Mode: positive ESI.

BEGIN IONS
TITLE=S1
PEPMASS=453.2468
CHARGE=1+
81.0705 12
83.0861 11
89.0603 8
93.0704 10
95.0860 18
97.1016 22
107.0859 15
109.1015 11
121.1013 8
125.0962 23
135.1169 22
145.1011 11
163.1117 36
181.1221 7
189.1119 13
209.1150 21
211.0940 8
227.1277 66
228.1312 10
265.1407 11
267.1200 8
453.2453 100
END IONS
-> The ion at 227.1277 would be the monomer if this is a proton-bound dimer. By mass alone: 145.1011 C11H13+, 135.1169 C10H15+, 125.0962 C8H13O+, 121.1013 C9H13+, 109.1015 C8H13+, 107.0859 C8H11+, 97.1016 C7H13+, 95.0860 C7H11+, 93.0704 C7H9+, 89.0603 C4H9O2+, 83.0861 C6H11+, 81.0705 C6H9+. It comes off at 262 s.

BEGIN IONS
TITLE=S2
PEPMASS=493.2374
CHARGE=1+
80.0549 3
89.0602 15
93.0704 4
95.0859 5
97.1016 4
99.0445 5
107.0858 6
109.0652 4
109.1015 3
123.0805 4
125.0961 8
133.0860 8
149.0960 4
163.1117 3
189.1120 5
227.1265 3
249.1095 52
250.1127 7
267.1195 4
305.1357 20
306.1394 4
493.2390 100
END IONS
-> C24H38NaO9+; most likely C24H38O9 as [M+Na]+. No structure assigned. It comes off at 264 s.
Peaks: 89.0602 = C4H9O2+ | 93.0704 = C7H9+ | 95.0859 = C7H11+ | 97.1016 = C7H13+ | 99.0445 = C5H7O2+ | 107.0858 = C8H11+ | 109.0652 = C7H9O+ | 109.1015 = C8H13+ | 123.0805 = C8H11O+ | 125.0961 = C8H13O+ | 149.0960 = C10H13O+ | 163.1117 = C11H15O+ | 189.1120 = C9H17O4+ | 227.1265 = C10H20NaO4+ | 249.1095 = C12H18NaO4+ | 267.1195 = C12H20NaO5+ | 305.1357 = C15H22NaO5+ | 493.2390 = C24H38NaO9+ (precursor)

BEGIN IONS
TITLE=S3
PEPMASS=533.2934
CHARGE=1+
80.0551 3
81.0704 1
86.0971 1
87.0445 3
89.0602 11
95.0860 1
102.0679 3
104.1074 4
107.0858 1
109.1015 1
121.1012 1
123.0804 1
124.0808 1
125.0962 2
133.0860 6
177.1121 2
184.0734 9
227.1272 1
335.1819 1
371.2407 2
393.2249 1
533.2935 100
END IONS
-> Precursor loses C6H10O5 to 371.2407. By mass alone: 125.0962 C8H13O+, 121.1012 C9H13+, 109.1015 C8H13+, 107.0858 C8H11+, 104.1074 C5H14NO+, 95.0860 C7H11+, 89.0602 C4H9O2+, 87.0445 C4H7O2+, 86.0971 C5H12N+, 81.0704 C6H9+. Possible markers: 104.1074 (choline), 89.0602 (polyethylene glycol unit). It comes off at 267 s.

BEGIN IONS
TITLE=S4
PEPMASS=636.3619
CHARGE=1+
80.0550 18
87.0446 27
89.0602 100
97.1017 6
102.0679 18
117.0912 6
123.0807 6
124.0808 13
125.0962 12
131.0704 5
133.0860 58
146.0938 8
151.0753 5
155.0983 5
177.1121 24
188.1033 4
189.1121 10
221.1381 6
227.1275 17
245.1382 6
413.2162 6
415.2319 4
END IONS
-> Tentative composition C30H54NO13+. A better scan would help confirm this. It comes off at 267 s.
Peaks: 87.0446 = C4H7O2+ | 89.0602 = C4H9O2+ | 97.1017 = C7H13+ | 117.0912 = C6H13O2+ | 123.0807 = C8H11O+ | 125.0962 = C8H13O+ | 131.0704 = C6H11O3+ | 151.0753 = C9H11O2+ | 189.1121 = C9H17O4+ | 221.1381 = C10H21O5+ | 227.1275 = C12H19O4+ | 245.1382 = C12H21O5+ | 413.2162 = C21H33O8+ | 415.2319 = C21H35O8+

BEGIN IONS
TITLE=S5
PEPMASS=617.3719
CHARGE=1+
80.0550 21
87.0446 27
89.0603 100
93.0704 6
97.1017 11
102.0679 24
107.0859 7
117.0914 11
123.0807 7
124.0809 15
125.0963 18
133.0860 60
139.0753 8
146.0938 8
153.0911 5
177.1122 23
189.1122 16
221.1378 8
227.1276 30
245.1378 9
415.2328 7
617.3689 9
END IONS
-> Tentative formulas, best first: C32H57O9S+, score 0.56. If right, neutral C32H56O9S, [M+H]+. If C32H57O9S+: main product ions: 415.2328 C21H35O8+, 245.1378 C12H21O5+, 227.1276 C12H19O4+, 189.1122 C9H17O4+, 153.0911 C9H13O2+, 139.0753 C8H11O2+, 125.0963 C8H13O+, 123.0807 C8H11O+, 117.0914 C6H13O2+, 107.0859 C8H11+, 97.1017 C7H13+, 93.0704 C7H9+, 87.0446 C4H7O2+. It comes off at 268 s.

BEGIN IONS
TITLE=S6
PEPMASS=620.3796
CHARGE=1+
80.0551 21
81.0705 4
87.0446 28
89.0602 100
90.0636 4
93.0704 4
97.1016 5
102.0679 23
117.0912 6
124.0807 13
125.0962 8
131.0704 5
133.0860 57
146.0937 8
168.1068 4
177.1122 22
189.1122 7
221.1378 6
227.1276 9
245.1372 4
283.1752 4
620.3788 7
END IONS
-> Tentative formulas, best first: C34H54NO9+, score 0.54. If C34H54NO9+: fragment formulas: 283.1752 C12H27O7+, 227.1276 C12H19O4+, 189.1122 C9H17O4+, 131.0704 C6H11O3+, 125.0962 C8H13O+, 117.0912 C6H13O2+, 97.1016 C7H13+, 87.0446 C4H7O2+. It comes off at 269 s.

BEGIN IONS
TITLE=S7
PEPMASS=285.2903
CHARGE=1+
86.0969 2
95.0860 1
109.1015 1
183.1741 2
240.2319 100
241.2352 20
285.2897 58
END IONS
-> Likely N-[3-(Dimethylamino)propyl]dodecanamide, CCCCCCCCCCCC(=O)NCCCN(C)C or a close isomer (C17H36N2O, [M+H]+). Likely class: Fatty Acyls. It comes off at 270 s.
Peaks: 240.2319 = C15H30NO+ (C2H7N lost) | 285.2897 = C17H37N2O+ (precursor)
Candidates for C17H36N2O [M+H]+, with the chance of each: N-[3-(Dimethylamino)propyl]dodecanamide, CCCCCCCCCCCC(=O)NCCCN(C)C, p=90% | none of these, p=10%

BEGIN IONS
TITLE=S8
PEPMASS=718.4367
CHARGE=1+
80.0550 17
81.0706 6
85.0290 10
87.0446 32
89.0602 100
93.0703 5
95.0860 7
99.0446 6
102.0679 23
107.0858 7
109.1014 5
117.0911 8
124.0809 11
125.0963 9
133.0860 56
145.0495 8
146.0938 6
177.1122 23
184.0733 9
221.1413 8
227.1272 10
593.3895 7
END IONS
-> Tentative composition C36H64NO13+. It comes off at 271 s.
Peaks: 81.0706 = C6H9+ | 85.0290 = C4H5O2+ | 87.0446 = C4H7O2+ | 89.0602 = C4H9O2+ | 93.0703 = C7H9+ | 95.0860 = C7H11+ | 99.0446 = C5H7O2+ | 107.0858 = C8H11+ | 109.1014 = C8H13+ | 117.0911 = C6H13O2+ | 125.0963 = C8H13O+ | 145.0495 = C6H9O4+ | 227.1272 = C12H19O4+ | 593.3895 = C30H57O11+

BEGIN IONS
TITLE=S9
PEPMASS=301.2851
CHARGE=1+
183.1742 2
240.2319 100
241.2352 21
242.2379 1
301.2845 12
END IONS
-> Likely lauramidopropyl dimethylamine oxide, CCCCCCCCCCCC(=O)NCCC[N+](C)(C)[O-] or a close isomer (C17H36N2O2, [M+H]+). Likely class: Fatty Acyls. It comes off at 272 s.
Peaks: 240.2319 = C15H30NO+ (C2H7NO lost) | 301.2845 = C17H37N2O2+ (precursor)
Candidates for C17H36N2O2 [M+H]+, with the chance of each: lauramidopropyl dimethylamine oxide, CCCCCCCCCCCC(=O)NCCC[N+](C)(C)[O-], p=76% | none of these, p=24%

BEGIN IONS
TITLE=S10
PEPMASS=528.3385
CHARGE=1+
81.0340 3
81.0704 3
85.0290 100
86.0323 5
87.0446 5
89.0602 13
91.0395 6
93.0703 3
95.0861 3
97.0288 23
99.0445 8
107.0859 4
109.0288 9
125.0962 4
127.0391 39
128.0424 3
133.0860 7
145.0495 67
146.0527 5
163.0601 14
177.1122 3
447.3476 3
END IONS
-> [M+NH4]+ of C24H46O11; a weak lead is CCCCCCCCCCCCOC1OC(CO)C(OC2OC(CO)C(O)C(O)C2O)C(O)C1O or something close to it. It comes off at 272 s.
Peaks: 85.0290 = C4H5O2+ | 87.0446 = C4H7O2+ | 89.0602 = C4H9O2+ | 91.0395 = C3H7O3+ | 97.0288 = C5H5O2+ | 99.0445 = C5H7O2+ | 109.0288 = C6H5O2+ | 125.0962 = C8H13O+ | 127.0391 = C6H7O3+ | 145.0495 = C6H9O4+ | 163.0601 = C6H11O5+
Candidates for C24H46O11 [M+NH4]+, with the chance of each: CCCCCCCCCCCCOC1OC(COC2OC(CO)C(O)C(O)C2O)C(O)C(O)C1O, p=6% | CCCCCCCCCCCCOC1OC(CO)C(OC2OC(CO)C(O)C(O)C2O)C(O)C1O, p=4% | none of these, p=90%

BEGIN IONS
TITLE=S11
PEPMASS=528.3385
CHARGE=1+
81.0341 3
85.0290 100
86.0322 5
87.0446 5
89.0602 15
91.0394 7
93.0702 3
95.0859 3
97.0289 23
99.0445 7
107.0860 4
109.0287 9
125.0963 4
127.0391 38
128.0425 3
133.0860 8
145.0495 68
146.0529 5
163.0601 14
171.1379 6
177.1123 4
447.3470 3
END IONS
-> [M+NH4]+ of C24H46O11; a weak lead is CCCCCCCCCCCCOC1OC(CO)C(OC2OC(CO)C(O)C(O)C2O)C(O)C1O or something close to it. It comes off at 278 s.
Peaks: 85.0290 = C4H5O2+ | 87.0446 = C4H7O2+ | 89.0602 = C4H9O2+ | 91.0394 = C3H7O3+ | 97.0289 = C5H5O2+ | 99.0445 = C5H7O2+ | 109.0287 = C6H5O2+ | 125.0963 = C8H13O+ | 127.0391 = C6H7O3+ | 145.0495 = C6H9O4+ | 163.0601 = C6H11O5+ | 171.1379 = C10H19O2+
Candidates for C24H46O11 [M+NH4]+, with the chance of each: CCCCCCCCCCCCOC1OC(COC2OC(CO)C(O)C(O)C2O)C(O)C(O)C1O, p=6% | CCCCCCCCCCCCOC1OC(CO)C(OC2OC(CO)C(O)C(O)C2O)C(O)C1O, p=4% | none of these, p=90%

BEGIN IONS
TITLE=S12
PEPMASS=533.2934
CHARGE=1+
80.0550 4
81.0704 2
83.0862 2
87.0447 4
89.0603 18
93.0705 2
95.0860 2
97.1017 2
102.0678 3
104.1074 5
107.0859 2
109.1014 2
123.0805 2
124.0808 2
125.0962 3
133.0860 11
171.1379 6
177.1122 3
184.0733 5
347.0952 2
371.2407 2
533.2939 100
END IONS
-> By mass alone: 125.0962 C8H13O+, 123.0805 C8H11O+, 109.1014 C8H13+, 107.0859 C8H11+, 104.1074 C5H14NO+, 97.1017 C7H13+, 95.0860 C7H11+, 93.0705 C7H9+, 89.0603 C4H9O2+, 87.0447 C4H7O2+, 83.0862 C6H11+, 81.0704 C6H9+. Possible markers: 104.1074 (choline), 89.0603 (polyethylene glycol unit). It comes off at 279 s.

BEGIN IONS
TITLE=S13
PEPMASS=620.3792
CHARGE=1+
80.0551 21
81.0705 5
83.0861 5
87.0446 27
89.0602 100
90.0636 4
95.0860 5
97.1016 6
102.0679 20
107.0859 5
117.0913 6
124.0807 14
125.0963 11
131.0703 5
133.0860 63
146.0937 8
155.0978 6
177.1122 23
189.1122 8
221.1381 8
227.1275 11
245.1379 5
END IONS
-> Tentative formulas, best first: C34H54NO9+, score 0.55. If C34H54NO9+: main product ions: 245.1379 C12H21O5+, 227.1275 C12H19O4+, 189.1122 C9H17O4+, 131.0703 C6H11O3+, 125.0963 C8H13O+, 117.0913 C6H13O2+, 107.0859 C8H11+, 97.1016 C7H13+, 95.0860 C7H11+, 87.0446 C4H7O2+, 83.0861 C6H11+, 81.0705 C6H9+. It comes off at 284 s.

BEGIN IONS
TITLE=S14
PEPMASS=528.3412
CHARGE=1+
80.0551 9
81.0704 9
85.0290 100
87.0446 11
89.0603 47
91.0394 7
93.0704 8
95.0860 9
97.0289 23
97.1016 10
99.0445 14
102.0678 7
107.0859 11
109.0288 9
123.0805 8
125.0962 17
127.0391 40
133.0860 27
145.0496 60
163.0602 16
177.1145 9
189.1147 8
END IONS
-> [M+NH4]+ of C24H46O11; a weak lead is CCCCCCCCCCCCOC1OC(CO)C(OC2OC(CO)C(O)C(O)C2O)C(O)C1O or something close to it. It comes off at 284 s.
Peaks: 81.0704 = C6H9+ | 85.0290 = C4H5O2+ | 87.0446 = C4H7O2+ | 89.0603 = C4H9O2+ | 91.0394 = C3H7O3+ | 93.0704 = C7H9+ | 95.0860 = C7H11+ | 97.0289 = C5H5O2+ | 97.1016 = C7H13+ | 99.0445 = C5H7O2+ | 107.0859 = C8H11+ | 109.0288 = C6H5O2+ | 123.0805 = C8H11O+ | 125.0962 = C8H13O+ | 127.0391 = C6H7O3+ | 145.0496 = C6H9O4+ | 163.0602 = C6H11O5+
Candidates for C24H46O11 [M+NH4]+, with the chance of each: CCCCCCCCCCCCOC1OC(COC2OC(CO)C(O)C(O)C2O)C(O)C(O)C1O, p=6% | CCCCCCCCCCCCOC1OC(CO)C(OC2OC(CO)C(O)C(O)C2O)C(O)C1O, p=4% | none of these, p=90%

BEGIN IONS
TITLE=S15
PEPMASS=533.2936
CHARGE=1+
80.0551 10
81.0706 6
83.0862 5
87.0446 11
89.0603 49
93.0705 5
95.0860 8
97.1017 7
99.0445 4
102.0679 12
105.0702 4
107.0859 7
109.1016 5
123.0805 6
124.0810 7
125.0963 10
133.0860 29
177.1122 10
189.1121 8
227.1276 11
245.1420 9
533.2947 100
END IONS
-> [M+Na]+ of C24H46O11; a weak lead is CCCCCCCCCCCCOC1OC(CO)C(OC2OC(CO)C(O)C(O)C2O)C(O)C1O or something close to it. Another ion of the same compound would help confirm this. It comes off at 285 s.
Peaks: 81.0706 = C6H9+ | 83.0862 = C6H11+ | 87.0446 = C4H7O2+ | 89.0603 = C4H9O2+ | 93.0705 = C7H9+ | 95.0860 = C7H11+ | 97.1017 = C7H13+ | 99.0445 = C5H7O2+ | 105.0702 = C8H9+ | 107.0859 = C8H11+ | 109.1016 = C8H13+ | 123.0805 = C8H11O+ | 125.0963 = C8H13O+ | 189.1121 = C9H17O4+ | 227.1276 = C12H19O4+ | 533.2947 = C24H46NaO11+ (precursor)

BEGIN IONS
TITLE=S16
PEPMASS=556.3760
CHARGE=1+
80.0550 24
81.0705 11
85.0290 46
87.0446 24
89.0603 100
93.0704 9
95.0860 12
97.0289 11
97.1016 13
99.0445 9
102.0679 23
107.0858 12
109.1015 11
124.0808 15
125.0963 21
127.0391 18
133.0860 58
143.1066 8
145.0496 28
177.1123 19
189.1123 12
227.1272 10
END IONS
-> Tentative formulas, best first: C30H55NO6P+, score 0.55. If right, neutral C30H54NO6P, [M+H]+. If C30H55NO6P+: peaks explained: 143.1066 C8H15O2+, 127.0391 C6H7O3+, 125.0963 C8H13O+, 109.1015 C8H13+, 107.0858 C8H11+, 99.0445 C5H7O2+, 97.1016 C7H13+, 97.0289 C5H5O2+, 95.0860 C7H11+, 93.0704 C7H9+, 87.0446 C4H7O2+, 85.0290 C4H5O2+, 81.0705 C6H9+. It comes off at 298 s.

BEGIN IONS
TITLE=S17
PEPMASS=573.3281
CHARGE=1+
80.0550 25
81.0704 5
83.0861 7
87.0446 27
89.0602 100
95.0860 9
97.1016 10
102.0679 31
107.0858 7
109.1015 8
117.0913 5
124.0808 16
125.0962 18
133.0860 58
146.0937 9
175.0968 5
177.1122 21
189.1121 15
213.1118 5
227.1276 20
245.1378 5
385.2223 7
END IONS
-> Tentative formulas, best first: C29H49O11+, score 0.61; C30H45N4O7+, score 0.09. If C29H49O11+: assigned ions: 385.2223 C20H33O7+, 245.1378 C12H21O5+, 227.1276 C12H19O4+, 213.1118 C11H17O4+, 189.1121 C9H17O4+, 175.0968 C8H15O4+, 125.0962 C8H13O+, 117.0913 C6H13O2+, 109.1015 C8H13+, 107.0858 C8H11+, 97.1016 C7H13+, 95.0860 C7H11+, 89.0602 C4H9O2+, 87.0446 C4H7O2+, 83.0861 C6H11+, 81.0704 C6H9+. It comes off at 299 s.

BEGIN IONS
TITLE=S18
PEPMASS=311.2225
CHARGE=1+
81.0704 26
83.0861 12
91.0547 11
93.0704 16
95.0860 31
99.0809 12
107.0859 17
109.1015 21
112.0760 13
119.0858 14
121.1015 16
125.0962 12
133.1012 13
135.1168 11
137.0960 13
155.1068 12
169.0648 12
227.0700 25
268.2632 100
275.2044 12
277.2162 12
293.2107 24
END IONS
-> Composition C18H31O4+; not identified further. Likely class: Fatty Acyls. It comes off at 301 s.
Peaks: 81.0704 = C6H9+ | 83.0861 = C6H11+ | 91.0547 = C7H7+ | 93.0704 = C7H9+ | 95.0860 = C7H11+ | 99.0809 = C6H11O+ | 107.0859 = C8H11+ | 109.1015 = C8H13+ | 119.0858 = C9H11+ | 121.1015 = C9H13+ | 125.0962 = C8H13O+ | 135.1168 = C10H15+ | 137.0960 = C9H13O+ | 155.1068 = C9H15O2+ | 293.2107 = C18H29O3+ (H2O lost)

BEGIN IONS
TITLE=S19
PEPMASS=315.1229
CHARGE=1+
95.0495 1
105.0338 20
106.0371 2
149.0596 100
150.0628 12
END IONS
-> Likely Diethylene glycol dibenzoate, O=C(OCCOCCOC(=O)c1ccccc1)c1ccccc1 or a close isomer (C18H18O5, [M+H]+). It comes off at 303 s.
Peaks: 105.0338 = C7H5O+ | 149.0596 = C9H9O2+
Candidates for C18H18O5 [M+H]+, with the chance of each: Diethylene glycol dibenzoate, O=C(OCCOCCOC(=O)c1ccccc1)c1ccccc1, p=42% | none of these, p=58%

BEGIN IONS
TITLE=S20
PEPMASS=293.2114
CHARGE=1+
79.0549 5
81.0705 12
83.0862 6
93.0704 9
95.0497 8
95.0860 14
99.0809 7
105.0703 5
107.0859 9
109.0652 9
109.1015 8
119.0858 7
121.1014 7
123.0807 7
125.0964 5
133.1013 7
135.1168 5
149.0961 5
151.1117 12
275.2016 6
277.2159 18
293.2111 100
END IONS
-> Composition C18H29O3+; not identified further. Likely class: Fatty Acyls. It comes off at 304 s.
Peaks: 79.0549 = C6H7+ | 81.0705 = C6H9+ | 83.0862 = C6H11+ | 93.0704 = C7H9+ | 95.0497 = C6H7O+ | 95.0860 = C7H11+ | 99.0809 = C6H11O+ | 105.0703 = C8H9+ | 107.0859 = C8H11+ | 109.0652 = C7H9O+ | 109.1015 = C8H13+ | 119.0858 = C9H11+ | 121.1014 = C9H13+ | 123.0807 = C8H11O+ | 125.0964 = C8H13O+ | 135.1168 = C10H15+ | 149.0961 = C10H13O+ | 151.1117 = C10H15O+ | 275.2016 = C18H27O2+ (H2O lost) | 293.2111 = C18H29O3+ (precursor)

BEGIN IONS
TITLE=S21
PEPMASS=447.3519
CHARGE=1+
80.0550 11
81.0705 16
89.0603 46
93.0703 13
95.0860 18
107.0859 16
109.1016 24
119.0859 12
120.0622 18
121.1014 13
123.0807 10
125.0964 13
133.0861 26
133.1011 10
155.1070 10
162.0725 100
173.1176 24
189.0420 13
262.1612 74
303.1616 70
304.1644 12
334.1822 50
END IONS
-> By mass alone: 173.1176 C9H17O3+, 155.1070 C9H15O2+, 125.0964 C8H13O+, 123.0807 C8H11O+, 121.1014 C9H13+, 119.0859 C9H11+, 109.1016 C8H13+, 107.0859 C8H11+, 95.0860 C7H11+, 93.0703 C7H9+, 89.0603 C4H9O2+, 81.0705 C6H9+. Possible markers: 89.0603 (polyethylene glycol unit). It comes off at 307 s.

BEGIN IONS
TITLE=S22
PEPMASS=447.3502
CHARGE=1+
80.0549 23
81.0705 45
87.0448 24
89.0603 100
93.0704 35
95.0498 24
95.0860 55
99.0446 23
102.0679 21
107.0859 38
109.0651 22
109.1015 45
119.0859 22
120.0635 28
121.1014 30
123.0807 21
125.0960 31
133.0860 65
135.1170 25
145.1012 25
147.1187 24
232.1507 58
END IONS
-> By mass alone: 145.1012 C11H13+, 135.1170 C10H15+, 123.0807 C8H11O+, 121.1014 C9H13+, 119.0859 C9H11+, 109.1015 C8H13+, 109.0651 C7H9O+, 107.0859 C8H11+, 99.0446 C5H7O2+, 95.0860 C7H11+, 95.0498 C6H7O+, 93.0704 C7H9+, 89.0603 C4H9O2+, 87.0448 C4H7O2+, 81.0705 C6H9+. Possible markers: 89.0603 (polyethylene glycol unit). It comes off at 313 s.

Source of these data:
Study organism: Homo sapiens
Acquired on: Q Exactive
Preparation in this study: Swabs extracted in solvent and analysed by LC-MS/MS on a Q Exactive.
Area: driver
Material: car surface swab
Data set: MS Group 3 through 3
Repository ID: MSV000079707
